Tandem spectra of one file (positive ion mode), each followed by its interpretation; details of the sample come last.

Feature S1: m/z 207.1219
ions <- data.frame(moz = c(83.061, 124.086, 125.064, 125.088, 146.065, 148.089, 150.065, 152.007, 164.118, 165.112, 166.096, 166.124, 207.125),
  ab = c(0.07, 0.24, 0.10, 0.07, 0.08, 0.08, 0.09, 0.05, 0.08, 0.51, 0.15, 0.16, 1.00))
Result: Precursor loses C2H2O to 165.112. By mass alone: 166.096 C8H12N3O+, 83.061 C4H7N2+. Formula: undetermined. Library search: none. tR 554 s.

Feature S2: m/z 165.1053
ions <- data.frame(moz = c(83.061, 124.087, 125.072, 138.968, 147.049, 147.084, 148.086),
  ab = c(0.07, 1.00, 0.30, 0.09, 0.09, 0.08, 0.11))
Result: Formula: undetermined. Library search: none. tR 572 s.

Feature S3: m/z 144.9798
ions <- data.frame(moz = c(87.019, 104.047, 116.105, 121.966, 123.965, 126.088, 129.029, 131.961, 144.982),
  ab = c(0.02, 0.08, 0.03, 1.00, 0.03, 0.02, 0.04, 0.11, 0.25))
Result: Likely inorganic or metal-containing ion. Estimated probability 0.80. tR 556 s.

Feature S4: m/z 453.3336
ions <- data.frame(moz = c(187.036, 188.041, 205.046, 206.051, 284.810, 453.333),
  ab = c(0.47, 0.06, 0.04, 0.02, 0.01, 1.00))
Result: Tentative composition C30H45O3+. A better scan would help confirm this. tR 551 s.

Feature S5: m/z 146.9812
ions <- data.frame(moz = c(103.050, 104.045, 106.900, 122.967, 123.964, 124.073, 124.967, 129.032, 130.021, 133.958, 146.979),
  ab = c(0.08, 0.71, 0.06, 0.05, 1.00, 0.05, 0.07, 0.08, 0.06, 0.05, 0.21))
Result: Likely inorganic or metal-containing ion. Estimated probability 0.80. tR 542 s.

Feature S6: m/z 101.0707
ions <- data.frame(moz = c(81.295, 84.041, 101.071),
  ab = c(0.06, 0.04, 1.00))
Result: Tentative composition C4H9N2O+. A better scan would help confirm this. tR 561 s.

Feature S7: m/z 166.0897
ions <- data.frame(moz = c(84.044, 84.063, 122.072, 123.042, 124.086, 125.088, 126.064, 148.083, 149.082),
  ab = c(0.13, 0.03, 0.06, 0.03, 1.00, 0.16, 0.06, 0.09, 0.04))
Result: Formula: undetermined. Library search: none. tR 573 s.

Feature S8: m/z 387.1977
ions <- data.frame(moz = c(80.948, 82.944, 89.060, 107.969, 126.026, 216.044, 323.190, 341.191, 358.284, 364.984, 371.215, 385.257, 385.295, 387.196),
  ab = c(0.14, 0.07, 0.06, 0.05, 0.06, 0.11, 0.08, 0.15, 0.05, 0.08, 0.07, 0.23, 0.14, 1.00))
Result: Precursor loses CH2O2 to 341.191. By mass alone: 89.060 C4H9O2+. Formula: undetermined. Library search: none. tR 574 s.

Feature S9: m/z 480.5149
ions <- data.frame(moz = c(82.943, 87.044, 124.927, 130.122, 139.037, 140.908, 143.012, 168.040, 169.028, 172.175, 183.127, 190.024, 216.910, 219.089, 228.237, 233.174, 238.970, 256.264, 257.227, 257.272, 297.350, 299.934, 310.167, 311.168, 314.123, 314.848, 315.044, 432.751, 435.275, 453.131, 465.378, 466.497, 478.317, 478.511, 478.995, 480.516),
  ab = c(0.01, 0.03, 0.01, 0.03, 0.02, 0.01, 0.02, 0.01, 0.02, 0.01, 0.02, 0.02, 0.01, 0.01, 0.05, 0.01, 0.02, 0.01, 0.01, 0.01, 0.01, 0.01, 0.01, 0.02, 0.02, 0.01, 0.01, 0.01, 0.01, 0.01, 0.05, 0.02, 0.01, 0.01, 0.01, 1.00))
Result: Tentative composition C32H66NO+. A better scan would help confirm this. tR 573 s.

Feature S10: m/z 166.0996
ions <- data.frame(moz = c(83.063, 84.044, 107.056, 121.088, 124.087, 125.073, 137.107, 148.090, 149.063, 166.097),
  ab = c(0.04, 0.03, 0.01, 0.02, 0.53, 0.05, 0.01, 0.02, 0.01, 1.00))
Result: Likely formula C8H11N3O ([M+H]+, ion C8H12N3O+). Estimated probability 0.82. tR 560 s.
Structure candidates for C8H11N3O [M+H]+, most likely first: N-(2,4-diaminophenyl)acetamide, CC(=O)Nc1ccc(N)cc1N (6%); CC(=O)Nc1ccc(C)c(N)n1 (in silico) (5%); CC(=O)Nc1nc(N)ccc1C (in silico) (4%); CC(=O)Nc1cc(C)cc(N)n1 (in silico) (4%); not listed (81%)

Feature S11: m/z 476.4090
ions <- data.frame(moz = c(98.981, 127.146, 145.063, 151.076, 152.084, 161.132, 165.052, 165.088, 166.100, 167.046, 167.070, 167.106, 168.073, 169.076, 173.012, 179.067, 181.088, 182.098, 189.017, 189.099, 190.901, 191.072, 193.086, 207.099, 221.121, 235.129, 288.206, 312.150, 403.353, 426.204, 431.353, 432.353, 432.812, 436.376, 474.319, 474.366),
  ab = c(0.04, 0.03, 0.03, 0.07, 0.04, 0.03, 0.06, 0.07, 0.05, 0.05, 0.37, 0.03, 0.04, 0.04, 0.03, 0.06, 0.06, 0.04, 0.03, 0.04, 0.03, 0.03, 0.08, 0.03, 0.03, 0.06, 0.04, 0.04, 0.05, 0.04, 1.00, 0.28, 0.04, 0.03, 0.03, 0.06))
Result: Tentative composition C30H54NO3+. A better scan would help confirm this. Estimated probability 0.80. tR 549 s.

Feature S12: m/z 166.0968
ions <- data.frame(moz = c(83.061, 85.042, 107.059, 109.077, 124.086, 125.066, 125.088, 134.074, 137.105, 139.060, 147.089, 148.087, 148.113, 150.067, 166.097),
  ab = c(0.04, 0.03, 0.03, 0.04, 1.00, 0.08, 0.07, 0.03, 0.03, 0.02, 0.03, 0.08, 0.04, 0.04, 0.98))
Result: Precursor loses C2H2O to 124.086. Likely formula C8H11N3O ([M+H]+, ion C8H12N3O+). Estimated probability 0.85. tR 552 s.
Structure candidates for C8H11N3O [M+H]+, most likely first: N-(2,5-dimethylpyrimidin-4-yl)acetamide, CC(=O)Nc1nc(C)ncc1C (in silico) (9%); CC(=O)Nc1cnc(C)nc1C (in silico) (4%); CC(=O)Nc1nc(C)cnc1C (in silico) (4%); not listed (83%)

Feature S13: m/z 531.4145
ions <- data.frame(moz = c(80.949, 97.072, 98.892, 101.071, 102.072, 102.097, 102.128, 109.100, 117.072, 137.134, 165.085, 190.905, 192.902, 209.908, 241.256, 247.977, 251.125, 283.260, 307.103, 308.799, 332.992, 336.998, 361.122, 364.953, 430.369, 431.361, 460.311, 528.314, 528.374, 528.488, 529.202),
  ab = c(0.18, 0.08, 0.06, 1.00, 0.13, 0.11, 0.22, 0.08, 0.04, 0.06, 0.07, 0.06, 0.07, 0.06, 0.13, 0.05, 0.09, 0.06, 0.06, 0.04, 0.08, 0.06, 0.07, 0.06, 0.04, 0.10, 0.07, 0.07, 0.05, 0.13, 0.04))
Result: By mass alone: 102.128 C6H16N+, 101.071 C4H9N2O+. Formula: undetermined. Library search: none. tR 553 s.

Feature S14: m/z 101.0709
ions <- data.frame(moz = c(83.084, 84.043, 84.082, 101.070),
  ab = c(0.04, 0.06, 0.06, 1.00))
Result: Tentative composition C4H9N2O+. A better scan would help confirm this. tR 558 s.

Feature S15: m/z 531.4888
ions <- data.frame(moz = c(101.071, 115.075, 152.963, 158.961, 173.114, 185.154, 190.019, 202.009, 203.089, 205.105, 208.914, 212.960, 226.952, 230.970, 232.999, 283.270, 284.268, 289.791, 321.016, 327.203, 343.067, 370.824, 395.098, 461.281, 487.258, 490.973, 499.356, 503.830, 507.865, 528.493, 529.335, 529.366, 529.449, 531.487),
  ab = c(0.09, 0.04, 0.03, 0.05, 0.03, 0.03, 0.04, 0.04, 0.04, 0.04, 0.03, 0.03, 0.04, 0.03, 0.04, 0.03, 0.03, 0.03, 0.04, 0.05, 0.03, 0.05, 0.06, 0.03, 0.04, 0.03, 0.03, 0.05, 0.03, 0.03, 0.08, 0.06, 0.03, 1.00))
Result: Tentative composition C32H64N2NaO2+. This ion alone may not settle the call. tR 581 s.

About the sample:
MS platform: maXis
Study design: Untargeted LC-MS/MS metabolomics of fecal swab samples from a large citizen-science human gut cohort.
Run type: blank
Title: AmericanGut3K dataset
